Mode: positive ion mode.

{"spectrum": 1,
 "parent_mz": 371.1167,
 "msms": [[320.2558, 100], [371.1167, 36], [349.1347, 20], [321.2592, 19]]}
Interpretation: Tentative composition C22H21NaO2P+. A better scan would help confirm this. Some main peaks are unassigned, so the spectrum may be mixed.

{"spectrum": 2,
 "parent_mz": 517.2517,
 "msms": [[517.2521, 100, "precursor"], [445.2307, 13, "C22H34N2NaO6+ (C3H4O2 lost)"], [373.2096, 11, "C19H30N2NaO4+ (C6H8O4 lost)"], [88.0394, 3, "C3H6NO2+"]]}
Interpretation: Tentative composition C25H38N2NaO8+.

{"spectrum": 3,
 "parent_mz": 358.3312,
 "msms": [[358.3312, 100, "precursor"], [60.0446, 38, "C2H6NO+"], [88.0757, 31, "C4H10NO+"], [314.3050, 31, "C19H40NO2+ (C2H4O lost)"]]}
Interpretation: Tentative composition C21H44NO3+.

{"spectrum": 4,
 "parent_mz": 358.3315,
 "msms": [[358.3317, 100, "precursor"], [60.0446, 49, "C2H6NO+"], [88.0758, 33, "C4H10NO+"], [314.3055, 29, "C19H40NO2+ (C2H4O lost)"], [296.2952, 20, "C19H38NO+ (C2H6O2 lost)"]]}
Interpretation: Tentative composition C21H44NO3+.

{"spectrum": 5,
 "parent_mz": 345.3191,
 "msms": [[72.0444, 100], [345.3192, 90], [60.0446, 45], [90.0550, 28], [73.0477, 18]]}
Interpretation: Composition C20H42NO3+; not identified further. What was isolated is the M+1 isotope of that ion.

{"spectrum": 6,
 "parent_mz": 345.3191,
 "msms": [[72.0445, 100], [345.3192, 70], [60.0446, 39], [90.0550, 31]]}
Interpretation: Composition C20H42NO3+; not identified further. What was isolated is the M+1 isotope of that ion.

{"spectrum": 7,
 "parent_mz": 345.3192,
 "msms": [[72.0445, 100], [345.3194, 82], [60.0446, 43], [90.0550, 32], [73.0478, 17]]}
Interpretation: Composition C20H42NO3+; not identified further. What was isolated is the M+1 isotope of that ion.

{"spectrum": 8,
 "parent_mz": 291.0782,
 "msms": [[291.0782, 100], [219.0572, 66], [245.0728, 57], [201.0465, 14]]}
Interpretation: Tentative composition C15H16O4P+.
Ranked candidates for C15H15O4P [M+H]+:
  2-diphenylphosphoryloxypropanoic acid, CC(OP(=O)(c1ccccc1)c1ccccc1)C(=O)O (45%)
  3-diphenylphosphoryl-2-hydroxypropanoic acid, O=C(O)C(O)CP(=O)(c1ccccc1)c1ccccc1 (11%)
  something else (44%)

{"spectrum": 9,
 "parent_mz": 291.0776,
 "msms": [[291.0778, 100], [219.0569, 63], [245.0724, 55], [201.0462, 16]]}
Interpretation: Tentative composition C15H16O4P+.
Ranked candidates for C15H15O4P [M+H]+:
  2-diphenylphosphoryloxypropanoic acid, CC(OP(=O)(c1ccccc1)c1ccccc1)C(=O)O (45%)
  3-diphenylphosphoryl-2-hydroxypropanoic acid, O=C(O)C(O)CP(=O)(c1ccccc1)c1ccccc1 (11%)
  something else (44%)

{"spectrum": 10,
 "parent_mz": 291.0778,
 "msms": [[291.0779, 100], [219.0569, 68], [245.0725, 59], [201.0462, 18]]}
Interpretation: Tentative composition C15H16O4P+.
Ranked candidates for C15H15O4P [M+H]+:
  2-diphenylphosphoryloxypropanoic acid, CC(OP(=O)(c1ccccc1)c1ccccc1)C(=O)O (45%)
  3-diphenylphosphoryl-2-hydroxypropanoic acid, O=C(O)C(O)CP(=O)(c1ccccc1)c1ccccc1 (11%)
  something else (44%)

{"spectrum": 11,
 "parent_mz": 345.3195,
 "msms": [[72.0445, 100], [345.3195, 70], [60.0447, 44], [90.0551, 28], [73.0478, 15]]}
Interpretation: Composition C20H42NO3+; not identified further. What was isolated is the M+1 isotope of that ion.

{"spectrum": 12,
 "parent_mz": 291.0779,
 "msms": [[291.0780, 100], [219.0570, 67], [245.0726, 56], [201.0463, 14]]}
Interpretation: Tentative composition C15H16O4P+.
Ranked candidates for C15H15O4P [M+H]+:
  2-diphenylphosphoryloxypropanoic acid, CC(OP(=O)(c1ccccc1)c1ccccc1)C(=O)O (45%)
  3-diphenylphosphoryl-2-hydroxypropanoic acid, O=C(O)C(O)CP(=O)(c1ccccc1)c1ccccc1 (11%)
  something else (44%)

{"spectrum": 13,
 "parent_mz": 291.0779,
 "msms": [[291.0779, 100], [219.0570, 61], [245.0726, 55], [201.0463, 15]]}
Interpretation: Tentative composition C15H16O4P+.
Ranked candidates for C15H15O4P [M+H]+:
  2-diphenylphosphoryloxypropanoic acid, CC(OP(=O)(c1ccccc1)c1ccccc1)C(=O)O (45%)
  3-diphenylphosphoryl-2-hydroxypropanoic acid, O=C(O)C(O)CP(=O)(c1ccccc1)c1ccccc1 (11%)
  something else (44%)

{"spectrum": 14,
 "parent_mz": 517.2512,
 "msms": [[517.2515, 100, "precursor"], [445.2303, 12, "C22H34N2NaO6+ (C3H4O2 lost)"], [373.2092, 12, "C19H30N2NaO4+ (C6H8O4 lost)"], [88.0392, 3, "C3H6NO2+"]]}
Interpretation: Tentative composition C25H38N2NaO8+.

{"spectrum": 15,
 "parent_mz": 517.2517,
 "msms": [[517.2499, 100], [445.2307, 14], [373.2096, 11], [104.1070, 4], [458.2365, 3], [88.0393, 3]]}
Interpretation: Fragments with one fitting formula: 104.1070 C5H14NO+, 88.0393 C3H6NO2+. Possible markers: 104.1070 (choline).
